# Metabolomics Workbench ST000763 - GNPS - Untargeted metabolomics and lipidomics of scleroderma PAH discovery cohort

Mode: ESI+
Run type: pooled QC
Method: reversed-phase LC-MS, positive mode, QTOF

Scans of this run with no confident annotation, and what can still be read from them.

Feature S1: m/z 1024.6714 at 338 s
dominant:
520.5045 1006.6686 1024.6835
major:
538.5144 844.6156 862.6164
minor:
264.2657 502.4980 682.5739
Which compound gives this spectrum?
[M+H]+ of C52H97NO18; a weak lead is iGb3Cer d18:1/16:0, CCCCCCCCCCCCCC=CC(O)C(COC1OC(CO)C(OC2OC(CO)C(O)C(OC3OC(CO)C(O)C(O)C3O)C2O)C(O)C1O)NC(=O)CCCCCCCCCCCCCCC or something close to it. Estimated probability 0.53.
Annotated peaks: 502.4980 = C34H64NO+ | 844.6156 = C46H86NO12+ | 862.6164 = C42H88NO16+ | 1006.6686 = C52H96NO17+ | 1024.6835 = C52H98NO18+ (precursor)
Ranked candidates for C52H97NO18 [M+H]+: CCCCCCCCCCCCCC=CC(O)C(COC1OC(CO)C(OC2OC(CO)C(OC3OC(CO)C(O)C(O)C3O)C(O)C2O)C(O)C1O)NC(=O)CCCCCCCCCCCCCCC, p=27% | iGb3Cer d18:1/16:0, CCCCCCCCCCCCCC=CC(O)C(COC1OC(CO)C(OC2OC(CO)C(O)C(OC3OC(CO)C(O)C(O)C3O)C2O)C(O)C1O)NC(=O)CCCCCCCCCCCCCCC, p=7% | CCCCCCCCCCCCCC=CC(O)C(COC1OC(COC2OC(COC3OC(CO)C(O)C(O)C3O)C(O)C(O)C2O)C(O)C(O)C1O)NC(=O)CCCCCCCCCCCCCCC, p=4% | none of these, p=62%

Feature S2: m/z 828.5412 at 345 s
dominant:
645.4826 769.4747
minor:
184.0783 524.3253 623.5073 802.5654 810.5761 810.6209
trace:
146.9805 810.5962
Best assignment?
Ion formula probably C46H78NNaO8P+. The selected precursor is its M+2 isotope peak.

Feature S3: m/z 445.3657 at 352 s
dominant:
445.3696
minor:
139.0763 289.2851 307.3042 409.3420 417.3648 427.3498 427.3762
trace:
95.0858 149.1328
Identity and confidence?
The ion is C29H49O3+. This scan alone may not settle the call.

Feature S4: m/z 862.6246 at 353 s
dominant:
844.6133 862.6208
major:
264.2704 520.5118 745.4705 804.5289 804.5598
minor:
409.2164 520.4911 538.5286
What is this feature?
C46H88NO13+; most likely C46H87NO13 as [M+H]+. No structure assigned. Likely class: Sphingolipids. Estimated probability 0.96.
Annotated peaks: 264.2704 = C18H34N+ | 409.2164 = C29H29O2+ | 520.5118 = C34H66NO2+ | 804.5598 = C43H80O13+• | 844.6133 = C46H86NO12+ | 862.6208 = C46H88NO13+ (precursor)

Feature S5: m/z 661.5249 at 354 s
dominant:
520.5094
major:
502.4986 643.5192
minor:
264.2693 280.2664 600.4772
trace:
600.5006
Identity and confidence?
Likely the lipid PE-Cer 34:1;O2 (C36H73N2O6P, [M+H]+). Estimated probability 0.73.
Annotated peaks: 264.2693 = C18H34N+ | 280.2664 = C18H34NO+ | 502.4986 = C34H64NO+ | 520.5094 = C34H66NO2+ | 600.4772 = C34H67NO5P+ | 643.5192 = C36H72N2O5P+

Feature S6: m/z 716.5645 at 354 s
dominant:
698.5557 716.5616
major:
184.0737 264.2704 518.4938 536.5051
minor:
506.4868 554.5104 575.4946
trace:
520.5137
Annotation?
Precursor loses H2O to 698.5557, C6H12O6 to 536.5051. Candidate ion formulas, none certain: C47H74NO4+, score 0.22.

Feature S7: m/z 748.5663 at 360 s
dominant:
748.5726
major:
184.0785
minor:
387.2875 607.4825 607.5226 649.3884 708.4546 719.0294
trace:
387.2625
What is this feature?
Ion formula probably C44H79NO6P+. This scan alone may not settle the call.

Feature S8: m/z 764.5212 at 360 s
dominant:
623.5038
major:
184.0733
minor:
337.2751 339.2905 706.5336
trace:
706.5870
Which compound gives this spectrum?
The ion is C43H75NO8P+.

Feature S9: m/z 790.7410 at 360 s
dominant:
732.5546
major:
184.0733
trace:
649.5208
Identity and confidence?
Ion formula probably C54H96NO2+. Some main peaks are unassigned, so the spectrum may be mixed.

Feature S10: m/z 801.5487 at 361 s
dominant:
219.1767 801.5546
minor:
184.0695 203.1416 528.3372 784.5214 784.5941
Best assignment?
Tentatively Irganox 3114, CC(C)(C)c1cc(Cn2c(=O)n(Cc3cc(C(C)(C)C)c(O)c(C(C)(C)C)c3)c(=O)n(Cc3cc(C(C)(C)C)c(O)c(C(C)(C)C)c3)c2=O)cc(C(C)(C)C)c1O (C48H69N3O6, [M+NH4]+). Likely class: Benzene and substituted derivatives. Estimated probability 0.64.
Annotated peaks: 219.1767 = C15H23O+ | 801.5546 = C48H73N4O6+ (precursor)
Ranked candidates for C48H69N3O6 [M+NH4]+: Irganox 3114, CC(C)(C)c1cc(Cn2c(=O)n(Cc3cc(C(C)(C)C)c(O)c(C(C)(C)C)c3)c(=O)n(Cc3cc(C(C)(C)C)c(O)c(C(C)(C)C)c3)c2=O)cc(C(C)(C)C)c1O, p=64% | none of these, p=36%

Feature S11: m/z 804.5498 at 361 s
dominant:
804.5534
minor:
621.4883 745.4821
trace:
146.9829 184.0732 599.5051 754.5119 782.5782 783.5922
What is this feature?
C44H80NNaO8P+; most likely C44H80NO8P as [M+Na]+. No structure assigned. Likely class: Glycerophospholipids. Estimated probability 0.74.
Annotated peaks: 146.9829 = C2H5NaO4P+ | 745.4821 = C41H71NaO8P+ | 804.5534 = C44H80NNaO8P+ (precursor)

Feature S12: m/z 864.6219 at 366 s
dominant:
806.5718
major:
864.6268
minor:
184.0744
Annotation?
Ion formula probably C46H88NO13+. The selected precursor is its M+2 isotope peak.

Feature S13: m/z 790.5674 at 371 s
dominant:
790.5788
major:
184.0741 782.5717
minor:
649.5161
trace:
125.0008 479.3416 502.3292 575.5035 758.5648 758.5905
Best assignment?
Likely the lipid PC O-38:7 (C46H80NO7P, [M+H]+). Estimated probability 0.78.
Annotated peaks: 125.0008 = C2H6O4P+ | 184.0741 = C5H15NO4P+ | 502.3292 = C26H49NO6P+ | 575.5035 = C37H67O4+ | 790.5788 = C46H81NO7P+ (precursor)

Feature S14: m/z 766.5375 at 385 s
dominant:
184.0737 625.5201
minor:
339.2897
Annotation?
The ion is C43H77NO8P+.

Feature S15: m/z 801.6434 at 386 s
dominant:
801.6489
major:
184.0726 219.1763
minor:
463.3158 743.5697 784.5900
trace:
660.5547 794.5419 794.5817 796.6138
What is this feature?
A weak lead: SM 40:2;O3, C45H89N2O7P, [M+H]+. This scan alone may not settle the call. Estimated probability 0.50.
Annotated peaks: 184.0726 = C9H12O4+• | 219.1763 = C15H23O+ | 743.5697 = C41H80N2O7P+ | 801.6489 = C45H90N2O7P+ (precursor)

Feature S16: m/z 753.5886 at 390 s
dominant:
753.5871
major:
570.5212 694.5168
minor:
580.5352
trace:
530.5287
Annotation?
Likely the lipid SM 36:1;O2 (C41H83N2O6P, [M+Na]+). Estimated probability 0.88.
Annotated peaks: 694.5168 = C38H74NNaO6P+ | 753.5871 = C41H83N2NaO6P+ (precursor)

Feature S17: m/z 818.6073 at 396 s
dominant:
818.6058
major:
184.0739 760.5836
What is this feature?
Likely the lipid PC O-40:7 (C48H84NO7P, [M+H]+). Estimated probability 0.78.
Annotated peaks: 184.0739 = C5H15NO4P+ | 760.5836 = C46H81O6P+• | 818.6058 = C48H85NO7P+ (precursor)

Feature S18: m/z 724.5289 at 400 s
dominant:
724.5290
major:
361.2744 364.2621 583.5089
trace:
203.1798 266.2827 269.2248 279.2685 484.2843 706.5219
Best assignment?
A weak lead: PE O-36:5, C41H74NO7P, [M+H]+. Estimated probability 0.59.
Annotated peaks: 203.1798 = C15H23+ | 279.2685 = C19H35O+ | 361.2744 = C23H37O3+ | 364.2621 = C18H39NO4P+ | 484.2843 = C25H43NO6P+ | 583.5089 = C39H67O3+ | 706.5219 = C41H73NO6P+ | 724.5290 = C41H75NO7P+ (precursor)

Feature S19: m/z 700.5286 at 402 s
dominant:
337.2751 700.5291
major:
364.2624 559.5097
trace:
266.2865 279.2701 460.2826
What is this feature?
A weak lead: PE O-34:3, C39H74NO7P, [M+H]+. Estimated probability 0.58.
Annotated peaks: 266.2865 = C18H36N+ | 337.2751 = C21H37O3+ | 364.2624 = C18H39NO4P+ | 460.2826 = C23H43NO6P+ | 559.5097 = C37H67O3+ | 700.5291 = C39H75NO7P+ (precursor)

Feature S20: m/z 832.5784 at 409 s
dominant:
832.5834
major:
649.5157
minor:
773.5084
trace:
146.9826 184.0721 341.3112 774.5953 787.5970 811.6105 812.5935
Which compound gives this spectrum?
C46H84NNaO8P+; most likely C46H84NO8P as [M+Na]+. No structure assigned. Likely class: Glycerophospholipids. Estimated probability 0.79.
Annotated peaks: 146.9826 = C2H5NaO4P+ | 773.5084 = C43H75NaO8P+ | 832.5834 = C46H84NNaO8P+ (precursor)

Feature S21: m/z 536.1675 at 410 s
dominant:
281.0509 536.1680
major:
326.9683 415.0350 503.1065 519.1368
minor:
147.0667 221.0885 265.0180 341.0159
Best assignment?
Likely siloxane background ion. Estimated probability 0.95.

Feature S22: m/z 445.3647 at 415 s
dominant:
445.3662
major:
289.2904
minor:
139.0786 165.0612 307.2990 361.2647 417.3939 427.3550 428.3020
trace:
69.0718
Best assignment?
The ion is C29H49O3+. This scan alone may not settle the call.

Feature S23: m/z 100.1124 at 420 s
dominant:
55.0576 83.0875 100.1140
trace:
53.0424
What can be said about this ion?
The ion is C6H14N+.

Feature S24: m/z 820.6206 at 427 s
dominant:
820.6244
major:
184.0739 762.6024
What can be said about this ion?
Ion formula probably C48H87NO7P+. This scan alone may not settle the call.

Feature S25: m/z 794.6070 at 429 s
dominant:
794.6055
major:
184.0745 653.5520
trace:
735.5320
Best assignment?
C46H85NO7P+; most likely C46H84NO7P as [M+H]+. No structure assigned. Estimated probability 0.84.
Annotated peaks: 184.0745 = C5H15NO4P+ | 794.6055 = C46H85NO7P+ (precursor)

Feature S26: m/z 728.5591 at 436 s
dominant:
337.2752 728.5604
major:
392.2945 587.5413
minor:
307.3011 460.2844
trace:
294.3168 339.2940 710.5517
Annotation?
A weak lead: PE O-36:3, C41H78NO7P, [M+H]+. Estimated probability 0.52.
Annotated peaks: 294.3168 = C20H40N+ | 307.3011 = C21H39O+ | 337.2752 = C21H37O3+ | 460.2844 = C23H43NO6P+ | 587.5413 = C39H71O3+ | 728.5604 = C41H79NO7P+ (precursor)

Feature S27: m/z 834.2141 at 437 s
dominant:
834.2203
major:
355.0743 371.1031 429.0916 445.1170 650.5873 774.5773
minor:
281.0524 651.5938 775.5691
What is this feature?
Likely siloxane background ion. This scan alone may not settle the call. Estimated probability 0.93.

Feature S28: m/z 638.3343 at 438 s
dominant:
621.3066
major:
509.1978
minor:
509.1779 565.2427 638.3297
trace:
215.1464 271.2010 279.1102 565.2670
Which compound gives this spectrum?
Not annotated.

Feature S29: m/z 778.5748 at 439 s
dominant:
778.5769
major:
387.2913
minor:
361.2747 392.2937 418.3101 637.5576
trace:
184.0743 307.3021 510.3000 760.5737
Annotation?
A weak lead: PE O-40:6, C45H80NO7P, [M+H]+. Estimated probability 0.55.
Annotated peaks: 184.0743 = C5H15NO4P+ | 361.2747 = C23H37O3+ | 387.2913 = C25H39O3+ | 392.2937 = C20H43NO4P+ | 510.3000 = C27H45NO6P+ | 637.5576 = C43H73O3+ | 778.5769 = C45H81NO7P+ (precursor)

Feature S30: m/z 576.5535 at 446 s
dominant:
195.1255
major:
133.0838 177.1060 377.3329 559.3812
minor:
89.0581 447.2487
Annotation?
Ion formula probably C34H74NO5+. This scan alone may not settle the call.

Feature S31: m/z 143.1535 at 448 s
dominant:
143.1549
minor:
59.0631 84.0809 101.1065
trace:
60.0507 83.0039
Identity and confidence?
C8H19N2+; most likely C8H18N2 as [M+H]+. No structure assigned.

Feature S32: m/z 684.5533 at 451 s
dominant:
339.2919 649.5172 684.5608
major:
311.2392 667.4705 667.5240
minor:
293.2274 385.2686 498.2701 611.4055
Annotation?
Ion formula probably C43H74NO5+.
Annotated peaks: 293.2274 = C22H29+ | 311.2392 = C22H31O+ | 339.2919 = C21H39O3+ | 649.5172 = C43H69O4+ | 684.5608 = C43H74NO5+ (precursor)

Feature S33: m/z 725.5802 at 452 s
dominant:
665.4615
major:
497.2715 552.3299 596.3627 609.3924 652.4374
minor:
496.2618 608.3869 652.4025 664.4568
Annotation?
Ion formula probably C45H77N2O5+. This ion alone may not settle the call. Some main peaks are unassigned, so the spectrum may be mixed.

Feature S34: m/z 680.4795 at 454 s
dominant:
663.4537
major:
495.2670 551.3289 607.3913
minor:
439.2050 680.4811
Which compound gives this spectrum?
[M+NH4]+ of C42H63O4P, probably Tris(2,4-di-tert-butylphenyl)phosphate, CC(C)(C)c1ccc(OP(=O)(Oc2ccc(C(C)(C)C)cc2C(C)(C)C)Oc2ccc(C(C)(C)C)cc2C(C)(C)C)c(C(C)(C)C)c1. Estimated probability 0.73.
Annotated peaks: 439.2050 = C26H32O4P+ | 495.2670 = C30H40O4P+ | 551.3289 = C34H48O4P+ | 607.3913 = C38H56O4P+ | 663.4537 = C42H64O4P+ | 680.4811 = C42H67NO4P+ (precursor)
Ranked candidates for C42H63O4P [M+NH4]+: Tris(2,4-di-tert-butylphenyl)phosphate, CC(C)(C)c1ccc(OP(=O)(Oc2ccc(C(C)(C)C)cc2C(C)(C)C)Oc2ccc(C(C)(C)C)cc2C(C)(C)C)c(C(C)(C)C)c1, p=73% | tris(3,5-ditert-butylphenyl) phosphate, CC(C)(C)c1cc(OP(=O)(Oc2cc(C(C)(C)C)cc(C(C)(C)C)c2)Oc2cc(C(C)(C)C)cc(C(C)(C)C)c2)cc(C(C)(C)C)c1, p=4% | none of these, p=23%
